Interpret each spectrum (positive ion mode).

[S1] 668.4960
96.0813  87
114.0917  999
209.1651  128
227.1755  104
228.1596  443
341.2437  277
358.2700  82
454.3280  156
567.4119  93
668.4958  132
Ion C35H66N5O7+, likely [M+H]+ of C35H65N5O7; structure open. Eluted at 346 s.
Ranked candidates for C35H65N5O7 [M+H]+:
CCCCC(=O)NCCCCCC(=O)NCCCCCC(=O)NCCCCCC(=O)NCCCCCC(=O)NCCCCCC(=O)O (in silico) 0.07
CC(C)CC(=O)NCCCCCC(=O)NCCCCCC(=O)NCCCCCC(=O)NCCCCCC(=O)NCCCCCC(=O)O (in silico) 0.03
not listed 0.90
Assigned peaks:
96.0813 = C6H10N+
114.0917 = C6H12NO+
209.1651 = C12H21N2O+
227.1755 = C12H23N2O2+
228.1596 = C12H22NO3+
341.2437 = C18H33N2O4+
454.3280 = C24H44N3O5+
567.4119 = C30H55N4O6+ (loss of C5H11NO)
668.4958 = C35H66N5O7+ (precursor)

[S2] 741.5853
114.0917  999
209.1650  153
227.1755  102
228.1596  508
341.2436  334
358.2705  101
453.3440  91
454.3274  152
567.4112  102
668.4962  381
Small ions: 114.0917 C6H12NO+. Eluted at 347 s.

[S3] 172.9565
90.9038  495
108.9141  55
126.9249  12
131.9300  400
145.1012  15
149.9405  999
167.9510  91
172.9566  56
Reads as inorganic or metal-containing ion. Eluted at 347 s.

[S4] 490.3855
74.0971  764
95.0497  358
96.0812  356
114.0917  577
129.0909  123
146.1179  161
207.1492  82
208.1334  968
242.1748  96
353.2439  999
Small ions: 146.1179 C7H16NO2+, 114.0917 C6H12NO+, 96.0812 C6H10N+, 95.0497 C6H7O+, 74.0971 C4H12N+. Eluted at 347 s.

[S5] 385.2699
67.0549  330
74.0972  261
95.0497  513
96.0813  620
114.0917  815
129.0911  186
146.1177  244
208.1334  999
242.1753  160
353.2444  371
Ion C20H37N2O5+, likely [M+H]+ of C20H36N2O5; structure open. Eluted at 348 s.
Assigned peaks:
67.0549 = C5H7+
74.0972 = C4H12N+
95.0497 = C6H7O+
96.0813 = C6H10N+
114.0917 = C6H12NO+
129.0911 = C7H13O2+
146.1177 = C7H16NO2+
208.1334 = C12H18NO2+ (loss of C8H19NO3)
242.1753 = C13H24NO3+ (loss of C7H13NO2)
353.2444 = C19H33N2O4+ (loss of CH4O)

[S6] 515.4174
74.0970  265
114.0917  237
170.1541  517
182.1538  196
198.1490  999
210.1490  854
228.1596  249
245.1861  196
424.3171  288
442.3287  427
Small ions: 170.1541 C10H20NO+, 114.0917 C6H12NO+, 74.0970 C4H12N+. Candidate ion formulas, none certain: C27H55N4O5+, score 0.14. Eluted at 348 s.

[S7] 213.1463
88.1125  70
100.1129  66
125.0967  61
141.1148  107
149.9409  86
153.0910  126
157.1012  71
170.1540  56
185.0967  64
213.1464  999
Ion formula C10H22NaO3+; adduct and structure open. This ion alone may not settle the call. Eluted at 348 s.

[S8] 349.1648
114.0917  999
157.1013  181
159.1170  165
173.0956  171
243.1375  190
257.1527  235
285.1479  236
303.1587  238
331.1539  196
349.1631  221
Ion C19H25O6+, likely [M+H]+ of C19H24O6; structure open. Eluted at 348 s.
Assigned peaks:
157.1013 = C12H13+ (loss of C7H12O6)
159.1170 = C12H15+ (loss of C7H10O6)
349.1631 = C19H25O6+ (precursor)

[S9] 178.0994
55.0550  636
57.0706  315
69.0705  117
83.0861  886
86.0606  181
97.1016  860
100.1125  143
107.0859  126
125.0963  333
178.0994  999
Ion C8H17ClNO+, likely [M+H]+ of C8H16ClNO; structure open. Eluted at 351 s.
Ranked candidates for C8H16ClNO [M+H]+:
8-chlorooctanamide, NC(=O)CCCCCCCCl 0.34
3-chlorooctanamide, CCCCCC(Cl)CC(N)=O 0.06
not listed 0.60
Assigned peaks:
55.0550 = C4H7+ (loss of C4H10ClNO)
57.0706 = C4H9+ (loss of C4H8ClNO)
69.0705 = C5H9+ (loss of C3H8ClNO)
83.0861 = C6H11+ (loss of C2H6ClNO)
86.0606 = C4H8NO+ (loss of C4H9Cl)
97.1016 = C7H13+ (loss of CH4ClNO)
100.1125 = C6H14N+ (loss of C2H3ClO)
178.0994 = C8H17ClNO+ (precursor)

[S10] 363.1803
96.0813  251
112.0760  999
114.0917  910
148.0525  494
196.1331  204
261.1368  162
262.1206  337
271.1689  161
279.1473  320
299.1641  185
Precursor loses CH2O2 + H2O to 299.1641. Small ions: 114.0917 C6H12NO+, 112.0760 C6H10NO+, 96.0813 C6H10N+. Eluted at 352 s.

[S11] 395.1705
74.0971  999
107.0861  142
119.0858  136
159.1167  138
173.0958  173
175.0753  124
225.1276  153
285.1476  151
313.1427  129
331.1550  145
Ion C20H27O8+, likely [M+H]+ of C20H26O8; structure open. Eluted at 354 s.
Ranked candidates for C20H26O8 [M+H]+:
Glaucarubolone, CC1=CC(=O)C(O)C2(C)C1CC1OC(=O)C(O)C3C(C)C(O)C4(O)OCC13C42 0.10
CC1COC2C1C13OC4OC(=O)CC45C(C(C)(C)C)C(O)C(OC1=O)C35C2O 0.04
CC1COC2C(O)C34C5CC(C(C)(C)C)C36CC(=O)OC6OC4(C(=O)O5)C12O 0.03
not listed 0.83
Assigned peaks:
107.0861 = C8H11+
119.0858 = C9H11+
159.1167 = C12H15+
173.0958 = C12H13O+
175.0753 = C11H11O2+
225.1276 = C16H17O+ (loss of C4H10O7)
331.1550 = C19H23O5+ (loss of CH2O2 + H2O)

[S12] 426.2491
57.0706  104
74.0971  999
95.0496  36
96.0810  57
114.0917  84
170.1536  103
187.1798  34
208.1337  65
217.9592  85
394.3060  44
Tentative composition C22H36NO7+. A better scan would help confirm this. Eluted at 355 s.
Assigned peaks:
57.0706 = C4H9+
74.0971 = C4H12N+
96.0810 = C6H10N+
114.0917 = C6H12NO+
170.1536 = C10H20NO+
208.1337 = C12H18NO2+

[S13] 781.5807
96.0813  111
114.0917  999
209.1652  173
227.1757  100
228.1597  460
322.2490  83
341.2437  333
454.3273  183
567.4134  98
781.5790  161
Small ions: 114.0917 C6H12NO+, 96.0813 C6H10N+. Eluted at 356 s.

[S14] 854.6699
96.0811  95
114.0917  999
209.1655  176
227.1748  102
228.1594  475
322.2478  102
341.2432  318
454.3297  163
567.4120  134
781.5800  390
Small ions: 114.0917 C6H12NO+, 96.0811 C6H10N+. Eluted at 356 s.

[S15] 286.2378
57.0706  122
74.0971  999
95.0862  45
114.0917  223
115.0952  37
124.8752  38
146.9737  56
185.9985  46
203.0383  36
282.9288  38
Ion C16H32NO3+, likely [M+H]+ of C16H31NO3; structure open. Eluted at 357 s.
Assigned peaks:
57.0706 = C4H9+
74.0971 = C4H12N+
95.0862 = C7H11+ (loss of C9H21NO3)
114.0917 = C6H12NO+ (loss of C10H20O2)

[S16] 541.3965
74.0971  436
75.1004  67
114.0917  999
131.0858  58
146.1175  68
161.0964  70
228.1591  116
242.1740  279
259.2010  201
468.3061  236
Tentative composition C28H53N4O6+. Eluted at 357 s.
Assigned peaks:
74.0971 = C4H12N+
114.0917 = C6H12NO+
131.0858 = C10H11+
146.1175 = C7H16NO2+
161.0964 = C11H13O+

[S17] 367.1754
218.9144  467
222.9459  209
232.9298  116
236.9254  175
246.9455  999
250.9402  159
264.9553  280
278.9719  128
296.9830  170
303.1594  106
Ion C19H27O7+, likely [M+H]+ of C19H26O7; structure open. Some main peaks are unassigned, so the spectrum may be mixed. Eluted at 357 s.

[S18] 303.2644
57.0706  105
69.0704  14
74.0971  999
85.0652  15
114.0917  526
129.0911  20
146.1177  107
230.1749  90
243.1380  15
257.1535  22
Tentative composition C16H35N2O3+. Eluted at 359 s.
Assigned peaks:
57.0706 = C4H9+
74.0971 = C4H12N+
114.0917 = C6H12NO+ (loss of C10H23NO2)
146.1177 = C7H16NO2+ (loss of C9H19NO)
230.1749 = C12H24NO3+ (loss of C4H11N)

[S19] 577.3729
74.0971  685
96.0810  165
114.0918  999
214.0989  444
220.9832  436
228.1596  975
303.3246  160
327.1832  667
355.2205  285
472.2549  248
Small ions: 114.0918 C6H12NO+, 96.0810 C6H10N+, 74.0971 C4H12N+. Eluted at 360 s.

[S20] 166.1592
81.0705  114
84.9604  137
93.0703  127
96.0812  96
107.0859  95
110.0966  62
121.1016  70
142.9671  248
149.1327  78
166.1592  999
Tentative composition C11H20N+. May be an in-source fragment. Eluted at 360 s.
Assigned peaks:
81.0705 = C6H9+ (loss of C5H11N)
93.0703 = C7H9+ (loss of C4H11N)
96.0812 = C6H10N+ (loss of C5H10)
107.0859 = C8H11+ (loss of C3H9N)
110.0966 = C7H12N+ (loss of C4H8)
121.1016 = C9H13+ (loss of C2H7N)
149.1327 = C11H17+ (loss of NH3)
166.1592 = C11H20N+ (precursor)

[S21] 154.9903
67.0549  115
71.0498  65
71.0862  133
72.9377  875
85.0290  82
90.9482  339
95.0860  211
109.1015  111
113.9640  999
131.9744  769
Reads as inorganic or metal-containing ion. Eluted at 361 s.

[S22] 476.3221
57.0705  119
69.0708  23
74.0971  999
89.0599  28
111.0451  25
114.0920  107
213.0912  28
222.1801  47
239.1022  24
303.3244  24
Small ions: 114.0920 C6H12NO+, 74.0971 C4H12N+, 57.0705 C4H9+. Eluted at 361 s.

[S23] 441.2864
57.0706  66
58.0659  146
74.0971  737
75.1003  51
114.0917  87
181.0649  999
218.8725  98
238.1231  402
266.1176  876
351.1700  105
Small ions: 114.0917 C6H12NO+, 74.0971 C4H12N+. Candidate ion formulas, none certain: C25H37N4O3+, score 0.44. Eluted at 365 s.

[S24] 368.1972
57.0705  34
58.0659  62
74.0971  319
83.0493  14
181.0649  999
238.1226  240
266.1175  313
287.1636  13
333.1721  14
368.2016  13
Tentative composition C21H26N3O3+. Eluted at 365 s.
Assigned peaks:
58.0659 = C3H8N+
74.0971 = C4H12N+
181.0649 = C13H9O+ (loss of C8H17N3O2)
238.1226 = C16H16NO+ (loss of C5H10N2O2)
266.1175 = C17H16NO2+ (loss of C4H10N2O)
368.2016 = C21H26N3O3+ (precursor)

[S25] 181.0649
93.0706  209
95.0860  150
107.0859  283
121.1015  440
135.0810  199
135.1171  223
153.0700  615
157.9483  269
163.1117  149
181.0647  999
Tentative composition C13H9O+. Eluted at 365 s.

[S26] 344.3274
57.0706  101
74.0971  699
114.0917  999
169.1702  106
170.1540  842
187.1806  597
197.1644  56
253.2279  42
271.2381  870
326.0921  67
Candidate ion formulas, none certain: C19H42N3O2+, score 0.84. Top candidate: [M+H]+ of C19H41N3O2. Assuming C19H42N3O2+: assigned ions: 271.2381 C15H31N2O2+, 187.1806 C10H23N2O+, 170.1540 C10H20NO+, 169.1702 C10H21N2+, 114.0917 C6H12NO+, 74.0971 C4H12N+, 57.0706 C4H9+. Eluted at 365 s.

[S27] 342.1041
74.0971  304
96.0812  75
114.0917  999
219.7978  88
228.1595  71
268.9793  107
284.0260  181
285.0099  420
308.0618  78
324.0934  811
Precursor loses H2O to 324.0934. Small ions: 114.0917 C6H12NO+, 96.0812 C6H10N+, 74.0971 C4H12N+. Eluted at 366 s.

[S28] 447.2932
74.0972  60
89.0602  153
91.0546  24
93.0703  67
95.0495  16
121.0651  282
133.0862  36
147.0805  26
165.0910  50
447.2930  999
Tentatively CC(O)COCC(C)OCC(C)OCC(C)OCC(C)OCC(C)OCC(C)O or a related isomer (C21H44O8, [M+Na]+). Likely class: Organooxygen compounds. This ion alone may not settle the call. Eluted at 367 s.
Assigned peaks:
89.0602 = C4H9O2+
91.0546 = C7H7+
93.0703 = C7H9+
95.0495 = C6H7O+
121.0651 = C8H9O+
133.0862 = C6H13O3+
147.0805 = C10H11O+
165.0910 = C10H13O2+
447.2930 = C21H44NaO8+ (precursor)

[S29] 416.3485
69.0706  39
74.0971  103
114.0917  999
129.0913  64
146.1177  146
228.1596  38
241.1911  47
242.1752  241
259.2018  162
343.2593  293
Candidate ion formulas, none certain: C22H46N3O4+, score 0.60. Top candidate: [M+H]+ of C22H45N3O4. Assuming C22H46N3O4+: main product ions: 343.2593 C18H35N2O4+, 259.2018 C13H27N2O3+, 242.1752 C13H24NO3+, 241.1911 C13H25N2O2+, 146.1177 C7H16NO2+, 129.0913 C7H13O2+, 114.0917 C6H12NO+, 74.0971 C4H12N+. Eluted at 369 s.

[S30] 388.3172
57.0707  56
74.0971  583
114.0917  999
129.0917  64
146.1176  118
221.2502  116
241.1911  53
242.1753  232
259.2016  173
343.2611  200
Precursor loses C2H7N to 343.2611. Small ions: 146.1176 C7H16NO2+, 129.0917 C7H13O2+, 114.0917 C6H12NO+, 74.0971 C4H12N+. Candidate ion formulas, none certain: C20H42N3O4+, score 0.20. Eluted at 370 s.

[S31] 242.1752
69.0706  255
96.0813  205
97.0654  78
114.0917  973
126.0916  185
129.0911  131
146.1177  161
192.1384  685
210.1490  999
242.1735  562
Precursor loses CH4O to 210.1490. Candidate ion formulas, none certain: C13H24NO3+, score 0.86. Top candidate: [M+H]+ of C13H23NO3. Assuming C13H24NO3+: fragment formulas: 210.1490 C12H20NO2+, 192.1384 C12H18NO+, 146.1177 C7H16NO2+, 129.0911 C7H13O2+, 126.0916 C7H12NO+, 114.0917 C6H12NO+, 97.0654 C6H9O+, 96.0813 C6H10N+, 69.0706 C5H9+. Eluted at 370 s.

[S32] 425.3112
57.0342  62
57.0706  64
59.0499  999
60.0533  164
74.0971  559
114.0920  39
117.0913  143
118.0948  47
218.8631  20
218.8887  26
C21H44O8, seen as [M+H]+; assigned to PPG (7), CC(O)COC(C)COC(C)COC(C)COC(C)COC(C)COC(C)CO. A better scan would help confirm this. Eluted at 370 s.
Ranked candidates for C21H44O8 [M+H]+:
PPG (7), CC(O)COC(C)COC(C)COC(C)COC(C)COC(C)COC(C)CO 0.92
not listed 0.08
Assigned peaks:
57.0342 = C3H5O+
57.0706 = C4H9+
59.0499 = C3H7O+
117.0913 = C6H13O2+

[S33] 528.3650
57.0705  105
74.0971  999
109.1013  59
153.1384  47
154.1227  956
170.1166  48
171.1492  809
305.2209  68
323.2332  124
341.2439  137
Small ions: 171.1492 C9H19N2O+, 154.1227 C9H16NO+, 109.1013 C8H13+, 74.0971 C4H12N+, 57.0705 C4H9+. Candidate ion formulas, none certain: C27H50N3O7+, score 0.29. Eluted at 372 s.

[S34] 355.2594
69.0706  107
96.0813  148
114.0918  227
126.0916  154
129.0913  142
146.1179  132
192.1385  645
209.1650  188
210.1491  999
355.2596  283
Ion C19H35N2O4+, likely [M+H]+ of C19H34N2O4; structure open. Eluted at 372 s.
Ranked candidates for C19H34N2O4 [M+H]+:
COC(=O)CCCCCNC(=O)CCCCCN1CCCCCC1=O (in silico) 0.10
not listed 0.90
Assigned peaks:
69.0706 = C5H9+
96.0813 = C6H10N+
114.0918 = C6H12NO+
126.0916 = C7H12NO+
129.0913 = C7H13O2+
146.1179 = C7H16NO2+
192.1385 = C12H18NO+ (loss of C7H17NO3)
209.1650 = C12H21N2O+ (loss of C7H14O3)
210.1491 = C12H20NO2+ (loss of C7H15NO2)
355.2596 = C19H35N2O4+ (precursor)

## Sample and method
Source given for the study: environmental samples
MS platform: Q Exactive
Material: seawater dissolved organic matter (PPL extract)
Method: LC-MS/MS positive mode, Q Exactive
Setting: shipboard incubation experiment
Project: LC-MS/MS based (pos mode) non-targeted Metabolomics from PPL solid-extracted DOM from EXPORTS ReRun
